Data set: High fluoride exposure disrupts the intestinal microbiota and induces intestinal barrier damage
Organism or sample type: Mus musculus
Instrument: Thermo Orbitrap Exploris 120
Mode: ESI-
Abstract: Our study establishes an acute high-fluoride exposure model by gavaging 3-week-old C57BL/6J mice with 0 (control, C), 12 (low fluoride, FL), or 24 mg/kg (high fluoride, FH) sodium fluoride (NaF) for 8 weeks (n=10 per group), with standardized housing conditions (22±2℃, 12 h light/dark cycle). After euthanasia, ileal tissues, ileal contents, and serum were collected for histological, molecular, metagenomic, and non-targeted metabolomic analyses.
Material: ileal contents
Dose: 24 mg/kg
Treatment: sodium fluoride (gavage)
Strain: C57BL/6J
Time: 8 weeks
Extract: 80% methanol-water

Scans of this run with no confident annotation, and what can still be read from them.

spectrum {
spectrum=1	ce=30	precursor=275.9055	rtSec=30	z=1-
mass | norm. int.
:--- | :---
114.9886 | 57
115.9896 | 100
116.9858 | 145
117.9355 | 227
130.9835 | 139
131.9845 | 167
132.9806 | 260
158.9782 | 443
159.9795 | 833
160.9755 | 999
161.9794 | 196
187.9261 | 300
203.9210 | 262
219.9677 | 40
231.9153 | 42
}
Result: Likely inorganic or metal-containing ion. (p = 0.80)

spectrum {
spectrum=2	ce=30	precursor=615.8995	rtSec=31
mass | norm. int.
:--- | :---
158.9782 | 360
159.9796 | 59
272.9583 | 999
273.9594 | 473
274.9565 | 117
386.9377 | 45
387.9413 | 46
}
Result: Likely inorganic or metal-containing ion. (p = 0.80)

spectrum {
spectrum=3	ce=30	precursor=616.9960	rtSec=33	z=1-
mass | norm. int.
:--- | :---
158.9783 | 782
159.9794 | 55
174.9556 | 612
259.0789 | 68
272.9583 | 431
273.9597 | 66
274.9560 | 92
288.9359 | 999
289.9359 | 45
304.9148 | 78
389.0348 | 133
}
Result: Likely inorganic or metal-containing ion. (p = 0.80)
